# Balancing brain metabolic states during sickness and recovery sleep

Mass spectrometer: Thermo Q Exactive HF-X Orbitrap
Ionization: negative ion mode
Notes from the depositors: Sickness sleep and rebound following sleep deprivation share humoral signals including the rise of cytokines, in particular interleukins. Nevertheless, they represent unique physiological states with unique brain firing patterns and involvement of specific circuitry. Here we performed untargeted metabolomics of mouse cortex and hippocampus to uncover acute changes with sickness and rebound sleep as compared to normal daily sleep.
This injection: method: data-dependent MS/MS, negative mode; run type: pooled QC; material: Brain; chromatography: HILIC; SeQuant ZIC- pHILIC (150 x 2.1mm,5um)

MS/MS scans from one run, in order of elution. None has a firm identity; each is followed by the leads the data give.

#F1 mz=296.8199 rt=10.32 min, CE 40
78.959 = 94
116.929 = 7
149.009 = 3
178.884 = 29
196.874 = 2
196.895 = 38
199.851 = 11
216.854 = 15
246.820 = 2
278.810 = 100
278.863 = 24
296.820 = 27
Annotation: Reads as inorganic or metal-containing ion.

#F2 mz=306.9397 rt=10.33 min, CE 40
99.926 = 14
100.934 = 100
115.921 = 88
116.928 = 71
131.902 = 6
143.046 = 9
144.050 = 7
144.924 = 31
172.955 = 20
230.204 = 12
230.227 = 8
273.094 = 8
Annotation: Reads as inorganic or metal-containing ion.

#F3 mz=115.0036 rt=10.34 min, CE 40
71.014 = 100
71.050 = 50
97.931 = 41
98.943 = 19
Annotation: Likely formula C4H4O4 ([M-H]-, ion C4H3O4-). The spectrum may be mixed.

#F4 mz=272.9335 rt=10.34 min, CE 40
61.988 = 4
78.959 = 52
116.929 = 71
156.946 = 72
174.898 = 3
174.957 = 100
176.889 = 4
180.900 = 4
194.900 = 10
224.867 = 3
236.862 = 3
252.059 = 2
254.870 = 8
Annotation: Reads as inorganic or metal-containing ion.

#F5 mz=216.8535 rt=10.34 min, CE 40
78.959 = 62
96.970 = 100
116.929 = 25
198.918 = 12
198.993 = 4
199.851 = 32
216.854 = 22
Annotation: Reads as inorganic or metal-containing ion. The spectrum may be mixed.

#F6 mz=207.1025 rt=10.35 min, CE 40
59.014 = 3
72.993 = 3
75.009 = 34 C2H3O3-
78.959 = 5
80.905 = 2
85.066 = 7 C5H9O-
89.024 = 4
91.019 = 4
93.035 = 47 C6H5O-
126.929 = 10
135.030 = 100
137.024 = 48 C7H5O3- loss of C5H10
179.885 = 3
197.895 = 8
207.103 = 37 C12H15O3- precursor
Annotation: Likely formula C12H16O3 ([M-H]-, ion C12H15O3-). The spectrum may be mixed.
Chance of each structure for C12H16O3 [M-H]-: 38% Isoamyl salicylate, CC(C)CCOC(=O)c1ccccc1O; 24% Amyl salicylate, CCCCCOC(=O)c1ccccc1O; 6% pentan-3-yl 2-hydroxybenzoate, CCC(CC)OC(=O)c1ccccc1O; 32% other

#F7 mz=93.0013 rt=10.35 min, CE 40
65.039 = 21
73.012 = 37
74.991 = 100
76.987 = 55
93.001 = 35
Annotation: Tentative composition C2H5O2S-. This ion alone may not settle the call. The spectrum may be mixed.

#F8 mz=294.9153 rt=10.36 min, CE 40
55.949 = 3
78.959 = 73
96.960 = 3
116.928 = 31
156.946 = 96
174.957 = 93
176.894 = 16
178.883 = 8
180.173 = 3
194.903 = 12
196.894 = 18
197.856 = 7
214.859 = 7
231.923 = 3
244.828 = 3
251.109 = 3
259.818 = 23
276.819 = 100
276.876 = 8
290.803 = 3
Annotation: Reads as inorganic or metal-containing ion. The spectrum may be mixed.

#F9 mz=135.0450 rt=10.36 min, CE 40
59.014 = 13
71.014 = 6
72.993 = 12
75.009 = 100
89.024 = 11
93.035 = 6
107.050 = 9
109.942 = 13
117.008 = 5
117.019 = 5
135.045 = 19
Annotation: Likely formula C8H8O2 ([M-H]-, ion C8H7O2-). Much of the strong signal is not assigned to this ion. The spectrum may be mixed.

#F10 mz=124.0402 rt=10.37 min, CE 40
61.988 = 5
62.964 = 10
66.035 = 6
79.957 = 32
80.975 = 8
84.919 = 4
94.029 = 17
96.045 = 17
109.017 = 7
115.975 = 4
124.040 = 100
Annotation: Ion formula C6H6NO2-; adduct and structure open. The spectrum may be mixed.

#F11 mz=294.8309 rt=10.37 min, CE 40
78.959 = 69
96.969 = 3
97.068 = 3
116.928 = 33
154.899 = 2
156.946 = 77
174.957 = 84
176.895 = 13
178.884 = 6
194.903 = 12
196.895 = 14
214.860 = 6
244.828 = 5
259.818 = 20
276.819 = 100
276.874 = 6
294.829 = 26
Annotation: Reads as inorganic or metal-containing ion. The spectrum may be mixed.

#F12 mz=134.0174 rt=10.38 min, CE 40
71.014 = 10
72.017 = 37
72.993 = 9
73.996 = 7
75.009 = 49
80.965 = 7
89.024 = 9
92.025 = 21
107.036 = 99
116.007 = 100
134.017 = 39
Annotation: Ion formula C4H5O5-; adduct and structure open. What was isolated is the M+1 isotope of that ion. The spectrum may be mixed.

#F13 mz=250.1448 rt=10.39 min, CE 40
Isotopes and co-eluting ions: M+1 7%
78.959 = 5
79.101 = 2
178.051 = 12 C9H8NO3- loss of C5H12
179.059 = 4 C9H9NO3-•
218.119 = 3 C13H16NO2- loss of CH4O
228.865 = 7
232.847 = 5
234.113 = 3 C13H16NO3- loss of CH4
235.122 = 2 C13H17NO3-•
250.145 = 100 C14H20NO3- precursor
Annotation: Likely formula C14H21NO3 ([M-H]-, ion C14H20NO3-).

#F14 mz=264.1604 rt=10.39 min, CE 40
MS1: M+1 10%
78.959 = 6
178.051 = 70 C9H8NO3- loss of C6H14
179.059 = 7 C9H9NO3-•
232.991 = 5
264.161 = 100 C15H22NO3- precursor
Annotation: Tentative composition C15H22NO3-.

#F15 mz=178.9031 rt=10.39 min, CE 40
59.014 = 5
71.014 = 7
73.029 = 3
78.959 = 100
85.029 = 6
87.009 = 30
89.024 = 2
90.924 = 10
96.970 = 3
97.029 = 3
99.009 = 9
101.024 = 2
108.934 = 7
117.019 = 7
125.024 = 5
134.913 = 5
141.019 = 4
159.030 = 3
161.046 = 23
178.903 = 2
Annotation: Formula: undetermined. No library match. The spectrum may be mixed.
